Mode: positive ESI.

{"Title": "S1", "Z": "1+", "ParentMz": 897.6102, "m_z": [87.0453,89.0601,110.0727,112.0884,133.0859,897.6107], "y": [1,2,1,1,1,100], "assignment": ["","C4H9O2+","","","C6H13O3+","C44H90NaO16+ precursor"]}
Call: Tentatively CCCCCCCCCCCCCCOCCOCCOCCOCCOCCOCCOCCOCCOCCOCCOCCOCCOCCOCCOCCO or a related isomer (C44H90O16, [M+Na]+). Another ion of the same compound would help confirm this. Confidence 0.51. Elutes at 5.7 min.

{"Title": "S2", "Z": "1+", "ParentMz": 448.3991, "m_z": [83.0869,85.1017,87.0446,89.0602,90.0645,97.1015,99.1182,107.0706,117.0926,133.0859,134.0894,151.0964,177.1121,195.1226,239.1486,299.2941,405.3570,406.3606], "y": [4,17,8,100,2,4,2,5,2,47,2,6,11,20,7,2,20,4], "assignment": ["","C6H13+","C4H7O2+","","","C7H13+","","C4H11O3+","","","","C6H15O4+","","C8H19O5+","","","C23H49O5+ (loss of C2H5N)",""]}
Call: Tentative composition C25H54NO5+. Confidence 0.64. Elutes at 6.3 min.

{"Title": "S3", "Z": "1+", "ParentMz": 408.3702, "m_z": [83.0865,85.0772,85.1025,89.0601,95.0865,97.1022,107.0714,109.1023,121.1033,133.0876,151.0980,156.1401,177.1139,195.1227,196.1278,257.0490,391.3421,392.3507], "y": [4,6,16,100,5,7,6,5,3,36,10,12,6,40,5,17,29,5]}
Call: By mass alone: 151.0980 C7H11N4+, 89.0601 C4H9O2+. No formula scored well. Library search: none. Elutes at 6.7 min.

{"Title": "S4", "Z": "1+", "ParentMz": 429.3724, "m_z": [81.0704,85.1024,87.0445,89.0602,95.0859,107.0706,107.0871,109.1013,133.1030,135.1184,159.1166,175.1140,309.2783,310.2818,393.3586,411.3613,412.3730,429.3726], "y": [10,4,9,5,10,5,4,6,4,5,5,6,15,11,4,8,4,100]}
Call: Ion formula C29H49O2+; adduct and structure open. Elutes at 6.4 min.

{"Title": "S5", "Z": "1+", "ParentMz": 1038.7518, "m_z": [83.0860,85.1016,87.0445,89.0601,90.0634,97.1015,111.1171,117.0911,131.0701,133.0858,134.0891,161.1169,175.0963,177.1118,221.1378,299.2934,343.3206,447.3462], "y": [4,15,21,100,4,5,3,13,5,54,3,3,3,16,3,3,2,4], "assignment": ["C6H11+","C6H13+","C4H7O2+","C4H9O2+","","C7H13+","","C6H13O2+","C6H11O3+","C6H13O3+","","","","C8H17O4+","","","",""]}
Call: Tentative composition C51H108NO19+. Confidence 0.58. Elutes at 5.8 min.
Candidates for C51H104O19 [M+NH4]+, with the chance of each: CCCCCCCCCCCCCCCOCCOCCOCCOCCOCCOCCOCCOCCOCCOCCOCCOCCOCCOCCOCCOCCOCCOCCO (0.19); CCCCCCCCCCCCCOCC(C)OCC(C)OCCOCCOCCOCCOCCOCCOCCOCCOCCOCCOCCOCCOCCOCCOCCOCCO (in silico) (0.03); CCCCCCCCCCCCCOCCOCCOCCOCCOCCOCCOCCOCCOCCOCCOCCOCCOCCOCCOCCOCCOCCOCCOCC (in silico) (0.03); other (0.75)

{"Title": "S6", "Z": "1+", "ParentMz": 744.5820, "m_z": [83.0861,85.0765,85.1016,87.0445,89.0601,90.0635,97.1015,111.1169,117.0911,126.1026,133.0858,134.0895,177.1119,221.1382,311.2940,312.2973,313.3113,744.5814], "y": [5,6,19,13,100,4,7,5,9,9,59,4,20,4,15,18,6,5], "assignment": ["C6H11+","","C6H13+","C4H7O2+","C4H9O2+","","C7H13+","C8H15+","C6H13O2+","","C6H13O3+","","C8H17O4+","C10H21O5+","C20H39O2+","","C20H41O2+","C38H82NO12+ precursor"]}
Call: Tentatively CCCCCCCCCCCCCCCCOCCOCCOCCOCCOCCOCCOCCOCCOCCOCCOCCO or a related isomer (C38H78O12, [M+NH4]+). Confidence 0.60. Elutes at 6.0 min.
Candidates for C38H78O12 [M+NH4]+, with the chance of each: CCCCCCCCCCCCCCCCOCCOCCOCCOCCOCCOCCOCCOCCOCCOCCOCCO (0.60); other (0.40)

{"Title": "S7", "Z": "1+", "ParentMz": 581.3275, "m_z": [81.0704,83.0860,87.0445,89.0601,93.0703,95.0859,97.1026,107.0870,109.1015,121.1012,125.0962,133.0859,189.1147,211.0938,227.1311,393.2242,437.2133,581.3273], "y": [10,7,14,29,8,11,10,10,9,7,17,16,9,14,14,20,8,100], "assignment": ["C6H9+","C6H11+","C4H7O2+","C4H9O2+","C7H9+","C7H11+","","","C8H13+","C9H13+","C8H13O+","C6H13O3+","","C9H16NaO4+","","C20H34NaO6+","C21H34NaO8+","C29H50NaO10+ precursor"]}
Call: Tentative composition C29H50NaO10+. Elutes at 5.4 min.

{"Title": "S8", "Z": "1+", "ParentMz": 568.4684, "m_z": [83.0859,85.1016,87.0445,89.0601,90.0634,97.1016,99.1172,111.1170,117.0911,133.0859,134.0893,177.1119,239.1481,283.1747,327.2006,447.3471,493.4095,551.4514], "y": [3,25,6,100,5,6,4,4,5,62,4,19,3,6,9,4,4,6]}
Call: By mass alone: 133.0859 C6H13O3+, 97.1016 C7H13+, 89.0601 C4H9O2+, 87.0445 C4H7O2+, 85.1016 C6H13+. No formula scored well. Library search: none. Elutes at 5.9 min.

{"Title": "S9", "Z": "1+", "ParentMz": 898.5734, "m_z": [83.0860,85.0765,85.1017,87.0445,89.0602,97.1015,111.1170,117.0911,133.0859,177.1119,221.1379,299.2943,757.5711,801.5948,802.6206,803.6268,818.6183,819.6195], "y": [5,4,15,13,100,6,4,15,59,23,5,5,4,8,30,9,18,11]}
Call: Neutral losses: SO3 to 818.6183. By mass alone: 133.0859 C6H13O3+, 117.0911 C6H13O2+, 97.1015 C7H13+, 89.0602 C4H9O2+, 87.0445 C4H7O2+, 85.1017 C6H13+. No formula scored well. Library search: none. Elutes at 6.4 min.

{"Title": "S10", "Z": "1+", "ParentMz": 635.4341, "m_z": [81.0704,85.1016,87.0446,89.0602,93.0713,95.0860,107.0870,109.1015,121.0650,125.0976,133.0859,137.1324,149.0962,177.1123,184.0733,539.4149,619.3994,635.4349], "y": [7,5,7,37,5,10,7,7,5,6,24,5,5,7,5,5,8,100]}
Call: By mass alone: 149.0962 C10H13O+, 137.1324 C10H17+, 133.0859 C6H13O3+, 121.0650 C8H9O+, 109.1015 C8H13+, 95.0860 C7H11+, 89.0602 C4H9O2+, 87.0446 C4H7O2+, 85.1016 C6H13+, 81.0704 C6H9+. No formula scored well. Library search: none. Elutes at 5.4 min.

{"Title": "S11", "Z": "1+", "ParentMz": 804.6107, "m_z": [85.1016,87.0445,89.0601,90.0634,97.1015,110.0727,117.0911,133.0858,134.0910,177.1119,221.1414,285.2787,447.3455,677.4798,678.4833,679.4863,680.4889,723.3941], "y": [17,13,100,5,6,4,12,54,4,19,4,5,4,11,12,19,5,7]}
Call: By mass alone: 133.0858 C6H13O3+, 117.0911 C6H13O2+, 97.1015 C7H13+, 89.0601 C4H9O2+, 87.0445 C4H7O2+, 85.1016 C6H13+. No formula scored well. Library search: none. Elutes at 6.1 min.

{"Title": "S12", "Z": "1+", "ParentMz": 757.5667, "m_z": [83.0860,85.1016,87.0445,89.0601,90.0634,97.1015,99.1171,111.1171,117.0911,131.0703,133.0858,134.0891,161.1170,175.0963,177.1118,221.1380,299.2936,447.3466], "y": [4,15,19,100,5,6,2,3,11,4,59,4,2,2,18,4,3,2], "assignment": ["C6H11+","C6H13+","C4H7O2+","C4H9O2+","","C7H13+","","","C6H13O2+","","C6H13O3+","","","","C8H17O4+","","",""]}
Call: Likely formula C39H80O13 ([M+H]+, ion C39H81O13+). Confidence 0.97. Elutes at 5.8 min.
Candidates for C39H80O13 [M+H]+, with the chance of each: CCCCCCCCCCCCCCCOCCOCCOCCOCCOCCOCCOCCOCCOCCOCCOCCOCCO (0.18); CCCCCCCCCCCCOCCOCCOCCOCCOCCOCCOCCOCCOCCOCCOCCOCCOC(C)C (0.06); CCCCCCCCCCCCCOCC(C)OCC(C)OCCOCCOCCOCCOCCOCCOCCOCCOCCOCCO (in silico) (0.03); other (0.73)

{"Title": "S13", "Z": "1+", "ParentMz": 623.4301, "m_z": [81.0704,83.0861,89.0602,93.0703,95.0859,105.0338,105.0701,107.0858,109.1014,119.0856,121.1013,133.1010,137.1323,163.0752,417.3145,435.3254,605.4193,623.4337], "y": [18,12,14,13,27,28,14,21,24,17,14,16,12,100,17,36,18,73], "assignment": ["C6H9+","C6H11+","","C7H9+","C7H11+","C7H5O+","C8H9+","C8H11+","C8H13+","C9H11+","C9H13+","C10H13+","C10H17+","C10H11O2+","C30H41O+","C30H43O2+","C39H57O5+ (loss of H2O)","C39H59O6+ precursor"]}
Call: Ion formula C39H59O6+; adduct and structure open. A better scan would help confirm this. Confidence 0.92. Elutes at 5.6 min.

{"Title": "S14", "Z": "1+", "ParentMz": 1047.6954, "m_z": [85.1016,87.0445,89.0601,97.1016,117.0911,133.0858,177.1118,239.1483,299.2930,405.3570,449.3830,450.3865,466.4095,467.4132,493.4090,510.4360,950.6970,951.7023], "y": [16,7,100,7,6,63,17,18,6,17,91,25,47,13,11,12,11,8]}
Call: By mass alone: 133.0858 C6H13O3+, 117.0911 C6H13O2+, 97.1016 C7H13+, 89.0601 C4H9O2+, 87.0445 C4H7O2+, 85.1016 C6H13+. No formula scored well. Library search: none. Elutes at 6.3 min.

{"Title": "S15", "Z": "1+", "ParentMz": 427.3899, "m_z": [83.0860,85.1016,89.0601,95.0859,97.1015,99.0444,109.1014,111.1170,121.1012,123.1168,133.0858,135.1167,309.2783,310.2816,324.3256,325.3287,326.3321], "y": [4,2,2,4,3,1,2,1,1,1,1,1,47,7,100,29,2], "assignment": ["C6H11+","","","","","","","","","","","","C20H37O2+","","C21H42NO+","",""]}
Call: Tentatively carboxymethyl-dimethyl-[3-(octadecanoylamino)propyl]azanium, CCCCCCCCCCCCCCCCCC(=O)NCCC[N+](C)(C)CC(=O)[O-] or a related isomer (C25H50N2O3, [M+H]+). Confidence 0.65. Elutes at 5.5 min.
Candidates for C25H50N2O3 [M+H]+, with the chance of each: carboxymethyl-dimethyl-[3-(octadecanoylamino)propyl]azanium, CCCCCCCCCCCCCCCCCC(=O)NCCC[N+](C)(C)CC(=O)[O-] (0.65); CC(C)CCCCCCCCCCCCCCC(=O)NCCC[N+](C)(C)CC(=O)[O-] (0.06); other (0.29)

{"Title": "S16", "Z": "1+", "ParentMz": 669.5143, "m_z": [83.0860,85.1016,87.0445,89.0601,90.0634,97.1015,99.1171,111.1171,117.0911,131.0703,133.0859,134.0891,177.1119,221.1380,299.2937,343.3195,415.2528,625.4863], "y": [4,17,14,100,4,6,2,3,7,3,53,4,17,3,3,2,2,3], "assignment": ["","C6H13+","C4H7O2+","C4H9O2+","","C7H13+","","","C6H13O2+","","C6H13O3+","","C8H17O4+","","","","",""]}
Call: Tentatively CCCCCCCCCCCCCCCOCCOCCOCCOCCOCCOCCOCCOCCOCCOCCO or a related isomer (C35H72O11, [M+H]+). Confidence 0.51. Elutes at 5.9 min.
Candidates for C35H72O11 [M+H]+, with the chance of each: CCCCCCCCCCCCCCCOCCOCCOCCOCCOCCOCCOCCOCCOCCOCCO (0.38); other (0.62)

{"Title": "S17", "Z": "1+", "ParentMz": 628.4991, "m_z": [85.0773,85.1026,87.0454,87.0930,89.0602,90.0643,91.0585,97.1026,110.0716,111.1179,112.0883,117.0927,133.0860,177.1125,285.0124,311.2993,355.0766,611.4821], "y": [11,17,8,9,100,4,4,8,28,4,8,11,62,18,4,7,8,4], "assignment": ["","","","","C4H9O2+","","","","","","","","C6H13O3+","C8H17O4+","","","",""]}
Call: Tentative composition C32H70NO10+. The call may need more than this one scan. Confidence 0.69. Elutes at 6.7 min.
Candidates for C32H66O10 [M+NH4]+, with the chance of each: CCCCCCCCCCOCC(C)OCC(C)OCC(C)OCC(C)OCCOCCOCCOCCOCCO (in silico) (0.13); other (0.87)

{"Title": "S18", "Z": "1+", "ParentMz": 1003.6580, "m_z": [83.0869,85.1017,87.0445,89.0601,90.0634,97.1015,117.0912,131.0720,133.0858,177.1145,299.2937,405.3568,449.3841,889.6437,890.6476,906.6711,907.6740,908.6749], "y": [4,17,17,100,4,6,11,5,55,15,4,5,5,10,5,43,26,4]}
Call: By mass alone: 133.0858 C6H13O3+, 117.0912 C6H13O2+, 97.1015 C7H13+, 89.0601 C4H9O2+, 87.0445 C4H7O2+, 85.1017 C6H13+. No formula scored well. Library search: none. Elutes at 6.3 min.

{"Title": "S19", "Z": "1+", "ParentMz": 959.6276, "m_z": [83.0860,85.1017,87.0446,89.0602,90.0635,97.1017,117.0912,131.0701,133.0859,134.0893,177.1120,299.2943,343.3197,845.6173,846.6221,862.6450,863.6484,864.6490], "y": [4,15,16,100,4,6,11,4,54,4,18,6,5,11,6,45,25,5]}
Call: By mass alone: 133.0859 C6H13O3+, 117.0912 C6H13O2+, 97.1017 C7H13+, 89.0602 C4H9O2+, 87.0446 C4H7O2+, 85.1017 C6H13+. No formula scored well. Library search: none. Elutes at 6.4 min.

{"Title": "S20", "Z": "1+", "ParentMz": 1112.7864, "m_z": [83.0860,85.1016,87.0445,89.0601,90.0635,97.1015,111.1170,113.0599,117.0911,131.0703,133.0859,134.0891,161.1169,175.0964,177.1119,221.1380,285.2784,447.3459], "y": [4,14,23,100,4,5,3,3,13,5,51,3,3,4,16,3,3,4], "assignment": ["","C6H13+","C4H7O2+","C4H9O2+","","C7H13+","","","C6H13O2+","C6H11O3+","C6H13O3+","","","","C8H17O4+","","",""]}
Call: Tentatively CCCCCCCCCCCCCCOCCOCCOCCOCCOCCOCCOCCOCCOCCOCCOCCOCCOCCOCCOCCOCCOCCOCCOCCOCCO or a related isomer (C54H110O21, [M+NH4]+). Class: Organooxygen compounds. Confidence 0.68. Elutes at 5.7 min.
Candidates for C54H110O21 [M+NH4]+, with the chance of each: CCCCCCCCCCCCCCOCCOCCOCCOCCOCCOCCOCCOCCOCCOCCOCCOCCOCCOCCOCCOCCOCCOCCOCCOCCO (0.68); other (0.32)

{"Title": "S21", "Z": "1+", "ParentMz": 598.4874, "m_z": [83.0860,85.0765,85.1016,87.0445,89.0601,90.0634,97.1015,111.1169,117.0911,133.0858,134.0891,177.1119,221.1379,299.2942,343.3195,371.2266,581.4615,582.4658], "y": [4,3,19,12,100,4,5,3,6,60,5,21,4,6,3,7,8,4], "assignment": ["","","C6H13+","C4H7O2+","","","C7H13+","","C6H13O2+","","","","","C19H39O2+","","C16H35O9+","C31H65O9+ (loss of NH3)",""]}
Call: Tentatively CCCCCCCCCCCCCCCOCCOCCOCCOCCOCCOCCOCCOCCO or a related isomer (C31H64O9, [M+NH4]+). Class: Organooxygen compounds. Confidence 0.68. Elutes at 6.0 min.
Candidates for C31H64O9 [M+NH4]+, with the chance of each: CCCCCCCCCCCCCCCOCCOCCOCCOCCOCCOCCOCCOCCO (0.68); other (0.32)

{"Title": "S22", "Z": "1+", "ParentMz": 428.3730, "m_z": [81.0704,83.0860,89.0601,93.0703,95.0859,97.1015,99.0443,107.0857,109.1013,111.1169,121.1012,135.1169,309.2782,310.2815,311.2863,324.3256,325.3287,428.3727], "y": [4,6,2,2,6,4,2,2,3,1,3,2,100,26,2,5,3,34], "assignment": ["C6H9+","C6H11+","","","C7H11+","C7H13+","","","","","","","C20H37O2+","","","C21H42NO+","","C25H50NO4+ precursor"]}
Call: Tentatively CCCCCCCCC=CCCCCCCCC(=O)OCC[N+](C)(CCO)CCO or a related isomer (C25H50NO4, [M]+). Confidence 0.57. Elutes at 5.6 min.
Candidates for C25H50NO4 [M]+, with the chance of each: CCCCCCCCC=CCCCCCCCC(=O)OCC[N+](C)(CCO)CCO (0.57); other (0.43)

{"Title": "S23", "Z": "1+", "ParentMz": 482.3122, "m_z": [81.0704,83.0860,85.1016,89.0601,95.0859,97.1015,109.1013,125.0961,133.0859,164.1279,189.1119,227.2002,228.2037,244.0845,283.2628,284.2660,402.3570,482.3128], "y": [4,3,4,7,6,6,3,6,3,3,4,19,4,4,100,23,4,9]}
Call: By mass alone: 125.0961 C8H13O+, 97.1015 C7H13+, 95.0859 C7H11+, 89.0601 C4H9O2+. No formula scored well. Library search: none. Elutes at 5.4 min.

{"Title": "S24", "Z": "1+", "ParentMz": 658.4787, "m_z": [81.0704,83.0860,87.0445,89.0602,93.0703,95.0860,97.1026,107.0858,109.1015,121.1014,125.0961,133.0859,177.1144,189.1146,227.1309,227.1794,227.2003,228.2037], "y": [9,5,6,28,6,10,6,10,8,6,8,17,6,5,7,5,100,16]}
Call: By mass alone: 133.0859 C6H13O3+, 125.0961 C8H13O+, 121.1014 C9H13+, 109.1015 C8H13+, 107.0858 C8H11+, 95.0860 C7H11+, 93.0703 C7H9+, 89.0602 C4H9O2+, 87.0445 C4H7O2+, 83.0860 C6H11+, 81.0704 C6H9+. No formula scored well. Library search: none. Elutes at 5.4 min.

{"Title": "S25", "Z": "1+", "ParentMz": 452.3953, "m_z": [83.0866,85.1025,89.0602,112.0879,133.0859,151.0974,177.1139,239.1494,271.0020,308.8118,318.7969,336.8079,426.8031,435.3686,436.3775,437.3887,437.4437,447.3517], "y": [4,19,100,5,62,4,13,31,4,6,6,23,7,24,7,4,14,5], "assignment": ["C6H11+","","","","","C6H15O4+","","C10H23O6+","","","","","","C24H51O6+ (loss of NH3)","","","",""]}
Call: Tentatively CCCCCCCCCCCCCCOCCOCCOCCOCCOCCO or a related isomer (C24H50O6, [M+NH4]+). Confidence 0.51. Elutes at 7.1 min.
Candidates for C24H50O6 [M+NH4]+, with the chance of each: CCCCCCCCCCCCCCOCCOCCOCCOCCOCCO (0.51); other (0.49)

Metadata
Source given for the study: environmental samples
Acquired on: Q Exactive
Preparation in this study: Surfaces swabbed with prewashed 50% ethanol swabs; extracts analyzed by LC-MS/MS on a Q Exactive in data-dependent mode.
Extract: 50% ethanol swab
Setting: roommates apartment
Material: surface swab
Project: MS Human Habitat Group 4
Tags: Room, floor, furniture, environment
